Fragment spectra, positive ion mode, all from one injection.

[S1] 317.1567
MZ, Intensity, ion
72.081, 34, 
86.096, 80, 
87.044, 356, C4H7O2+
105.070, 416, C8H9+
116.071, 37, 
116.107, 38, 
126.055, 63, 
158.117, 65, 
175.097, 54, C8H15O4+
259.115, 999, C10H20NaO6+
260.118, 46, 
294.918, 38, 
317.156, 825, C13H26NaO7+ precursor
Interpretation: Ion formula probably C13H26NaO7+. Another ion of the same compound would help confirm this. Estimated probability 0.55. RT 103 s.

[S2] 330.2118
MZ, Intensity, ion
59.050, 65, C3H7O+
87.044, 999, C4H7O2+
89.060, 451, C4H9O2+
103.075, 75, C5H11O2+
121.086, 51, C5H13O3+
131.070, 213, C6H11O3+
133.086, 246, 
158.117, 35, 
163.097, 110, C7H15O4+
175.096, 230, C8H15O4+
177.112, 72, C8H17O4+
195.122, 69, C8H19O5+
207.123, 51, 
239.149, 120, C10H23O6+
263.148, 33, 
269.159, 37, 
Interpretation: Likely formula C13H28O8 ([M+NH4]+, ion C13H32NO8+). Class: Organooxygen compounds. Estimated probability 0.80. RT 103 s.
Candidates for C13H28O8 [M+NH4]+, with the chance of each: OCCOCCOCCOCCOCCOCC(O)CO (6%); COC(O)COCCOCCOCCOCCOCCO (5%); none of these (89%)

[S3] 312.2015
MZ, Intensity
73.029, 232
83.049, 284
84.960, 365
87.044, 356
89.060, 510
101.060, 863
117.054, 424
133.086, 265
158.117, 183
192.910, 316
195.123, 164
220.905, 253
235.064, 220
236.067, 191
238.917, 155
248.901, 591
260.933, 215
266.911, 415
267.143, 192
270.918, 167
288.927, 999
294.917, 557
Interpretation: Ion formula probably C13H30NO7+. Much of the strong signal is not assigned to this ion. RT 104 s.

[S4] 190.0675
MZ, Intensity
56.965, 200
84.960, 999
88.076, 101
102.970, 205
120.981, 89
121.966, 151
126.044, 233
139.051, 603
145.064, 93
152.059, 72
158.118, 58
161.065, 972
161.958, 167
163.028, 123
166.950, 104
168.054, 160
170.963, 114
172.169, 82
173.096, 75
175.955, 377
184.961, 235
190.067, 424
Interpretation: Small ions: 88.076 C4H10NO+. RT 104 s.

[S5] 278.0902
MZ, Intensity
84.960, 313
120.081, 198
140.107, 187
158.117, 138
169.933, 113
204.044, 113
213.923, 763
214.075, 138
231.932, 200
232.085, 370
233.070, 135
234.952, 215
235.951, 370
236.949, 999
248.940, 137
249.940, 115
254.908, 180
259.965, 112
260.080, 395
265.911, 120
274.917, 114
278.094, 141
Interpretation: Neutral losses: H2O to 260.080, CH3NO to 233.070, CH2O2 to 232.085, CH2O2 + H2O to 214.075. Small ions: 120.081 C8H10N+. RT 105 s.

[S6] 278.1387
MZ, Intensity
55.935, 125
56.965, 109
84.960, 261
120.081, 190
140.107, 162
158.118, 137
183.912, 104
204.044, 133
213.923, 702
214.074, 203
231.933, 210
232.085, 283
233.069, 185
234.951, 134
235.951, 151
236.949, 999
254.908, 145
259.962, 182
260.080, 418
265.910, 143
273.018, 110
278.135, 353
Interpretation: Ion formula probably C15H20NO4+. This scan alone may not settle the call. Much of the strong signal is not assigned to this ion. RT 105 s.

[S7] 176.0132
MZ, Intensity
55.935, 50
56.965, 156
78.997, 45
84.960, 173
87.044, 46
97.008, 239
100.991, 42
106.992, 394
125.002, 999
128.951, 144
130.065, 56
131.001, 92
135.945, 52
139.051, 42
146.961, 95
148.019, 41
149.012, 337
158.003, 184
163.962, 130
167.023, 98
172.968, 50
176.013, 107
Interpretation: Likely calcium adduct ion: CaC6H6N3O+. Estimated probability 0.83. RT 105 s.

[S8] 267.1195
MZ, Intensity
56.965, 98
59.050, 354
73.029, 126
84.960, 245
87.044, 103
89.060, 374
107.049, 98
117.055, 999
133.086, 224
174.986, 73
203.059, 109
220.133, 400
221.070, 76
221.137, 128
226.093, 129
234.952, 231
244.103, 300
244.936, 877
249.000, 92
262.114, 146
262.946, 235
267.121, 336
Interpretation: Ion formula probably C12H20NaO5+. This spectrum alone may not be enough to confirm it. RT 106 s.

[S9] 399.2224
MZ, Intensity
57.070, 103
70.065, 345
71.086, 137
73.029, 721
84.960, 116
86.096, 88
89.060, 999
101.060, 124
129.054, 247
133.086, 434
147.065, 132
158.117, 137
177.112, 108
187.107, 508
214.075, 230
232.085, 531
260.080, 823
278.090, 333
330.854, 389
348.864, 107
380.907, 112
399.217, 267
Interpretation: Small ions: 101.060 C5H9O2+, 89.060 C4H9O2+, 86.096 C5H12N+, 73.029 C3H5O2+, 71.086 C5H11+, 70.065 C4H8N+, 57.070 C4H9+. RT 106 s.

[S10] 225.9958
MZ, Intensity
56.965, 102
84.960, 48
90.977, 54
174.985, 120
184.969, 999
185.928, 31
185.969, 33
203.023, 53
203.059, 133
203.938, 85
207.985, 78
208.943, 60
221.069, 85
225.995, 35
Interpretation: Reads as inorganic or metal-containing ion. Estimated probability 0.80. RT 106 s.

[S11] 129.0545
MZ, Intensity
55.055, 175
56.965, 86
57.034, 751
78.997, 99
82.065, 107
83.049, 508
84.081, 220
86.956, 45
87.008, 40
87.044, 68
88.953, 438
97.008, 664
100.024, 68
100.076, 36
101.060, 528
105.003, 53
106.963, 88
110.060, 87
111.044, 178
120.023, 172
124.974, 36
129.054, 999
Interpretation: Neutral losses: H2O to 111.044, CO to 101.060, CH2O2 to 83.049, C2H2O3 to 55.055. Small ions: 87.044 C4H7O2+, 87.008 C3H3O3+, 57.034 C3H5O+, 55.055 C4H7+. RT 107 s.

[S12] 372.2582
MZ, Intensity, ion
59.050, 55, C3H7O+
73.029, 63, C3H5O2+
87.044, 174, C4H7O2+
89.060, 999, C4H9O2+
90.063, 41, 
103.039, 963, C4H7O3+
103.075, 96, C5H11O2+
131.070, 69, C6H11O3+
133.086, 543, 
147.065, 178, C6H11O4+
177.112, 118, C8H17O4+
191.091, 66, C8H15O5+
207.123, 38, 
232.928, 62, 
235.117, 54, 
250.938, 43, 
279.143, 103, 
309.153, 51, 
326.023, 40, 
327.201, 190, C14H31O8+
344.029, 60, 
354.900, 55, 
Interpretation: Likely formula C16H34O8 ([M+NH4]+, ion C16H38NO8+). Estimated probability 0.82. RT 108 s.
Candidates for C16H34O8 [M+NH4]+, with the chance of each: CCOCCOCCOCCOCCOCCOCCOCCO (13%); none of these (87%)

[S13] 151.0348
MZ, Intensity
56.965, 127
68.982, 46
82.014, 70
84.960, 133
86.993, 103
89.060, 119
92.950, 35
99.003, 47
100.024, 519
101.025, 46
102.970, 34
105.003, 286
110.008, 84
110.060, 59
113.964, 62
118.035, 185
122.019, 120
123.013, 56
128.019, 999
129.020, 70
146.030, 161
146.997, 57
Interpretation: Likely magnesium adduct ion: MgC5H7N2O2+. This scan alone may not settle the call. Estimated probability 0.77. RT 108 s.

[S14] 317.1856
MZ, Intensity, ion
72.081, 64, C4H10N+
84.045, 51, C4H6NO+
84.081, 43, C5H10N+
84.960, 53, 
86.096, 146, C5H12N+
87.044, 198, C4H7O2+
105.070, 999, C8H9+
126.055, 131, C6H8NO2+
132.102, 53, C6H14NO2+
171.150, 33, 
173.129, 31, 
259.114, 152, 
294.916, 102, 
317.186, 669, C18H25N2O3+ precursor
Interpretation: Ion formula probably C18H25N2O3+. Estimated probability 0.81. RT 109 s.

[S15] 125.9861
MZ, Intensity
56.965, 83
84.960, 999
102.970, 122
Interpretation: Likely calcium adduct ion: CaC3H4NO2+. Estimated probability 0.65. RT 109 s.

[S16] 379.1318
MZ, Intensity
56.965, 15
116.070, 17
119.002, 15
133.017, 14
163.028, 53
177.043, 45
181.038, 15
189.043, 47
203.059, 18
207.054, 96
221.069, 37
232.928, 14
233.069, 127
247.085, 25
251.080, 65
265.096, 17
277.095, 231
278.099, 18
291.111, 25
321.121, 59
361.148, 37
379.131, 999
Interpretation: Reads as metal adduct ion. Estimated probability 0.52. RT 109 s.

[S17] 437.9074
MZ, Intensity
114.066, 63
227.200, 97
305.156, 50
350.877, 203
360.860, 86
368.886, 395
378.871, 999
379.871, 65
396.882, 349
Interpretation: Reads as inorganic or metal-containing ion. Estimated probability 0.80. RT 110 s.

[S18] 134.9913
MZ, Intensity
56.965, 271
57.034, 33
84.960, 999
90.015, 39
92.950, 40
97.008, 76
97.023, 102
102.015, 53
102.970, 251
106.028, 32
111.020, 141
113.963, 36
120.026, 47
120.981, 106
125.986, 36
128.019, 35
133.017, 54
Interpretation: Reads as inorganic or metal-containing ion. This scan alone may not settle the call. Estimated probability 0.78. RT 110 s.

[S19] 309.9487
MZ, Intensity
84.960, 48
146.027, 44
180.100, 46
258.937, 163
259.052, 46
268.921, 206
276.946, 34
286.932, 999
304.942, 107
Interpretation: Reads as inorganic or metal-containing ion. Estimated probability 0.80. RT 110 s.

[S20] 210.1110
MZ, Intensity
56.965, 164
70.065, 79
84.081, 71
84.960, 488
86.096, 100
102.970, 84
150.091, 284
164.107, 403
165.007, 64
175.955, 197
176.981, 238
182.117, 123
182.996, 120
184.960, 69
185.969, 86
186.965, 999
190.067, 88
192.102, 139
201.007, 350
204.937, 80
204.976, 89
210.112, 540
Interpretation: The ion is C11H16NO3+. This scan alone may not settle the call. Much of the strong signal is not assigned to this ion. RT 112 s.

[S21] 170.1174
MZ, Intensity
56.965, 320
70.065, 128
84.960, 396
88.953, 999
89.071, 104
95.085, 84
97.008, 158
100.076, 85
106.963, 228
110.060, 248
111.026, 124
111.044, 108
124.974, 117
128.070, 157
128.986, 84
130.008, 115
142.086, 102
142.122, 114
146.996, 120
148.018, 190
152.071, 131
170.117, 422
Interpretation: Likely formula C9H15NO2 ([M+H]+, ion C9H16NO2+). Much of the strong signal is not assigned to this ion. RT 113 s.

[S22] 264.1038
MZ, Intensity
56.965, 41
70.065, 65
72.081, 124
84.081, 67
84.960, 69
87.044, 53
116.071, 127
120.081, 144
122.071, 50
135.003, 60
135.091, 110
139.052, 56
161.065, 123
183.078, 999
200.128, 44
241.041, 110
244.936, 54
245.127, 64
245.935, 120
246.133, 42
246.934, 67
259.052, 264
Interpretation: Small ions: 120.081 C8H10N+, 87.044 C4H7O2+, 84.081 C5H10N+, 72.081 C4H10N+, 70.065 C4H8N+. RT 113 s.

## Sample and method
Organism: Homo sapiens
MS platform: Q Exactive
Study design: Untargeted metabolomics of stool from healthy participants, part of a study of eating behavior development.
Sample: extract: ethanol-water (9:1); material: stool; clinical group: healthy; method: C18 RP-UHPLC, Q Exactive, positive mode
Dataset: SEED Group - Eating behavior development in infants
Tags: Metabolomics
Accession: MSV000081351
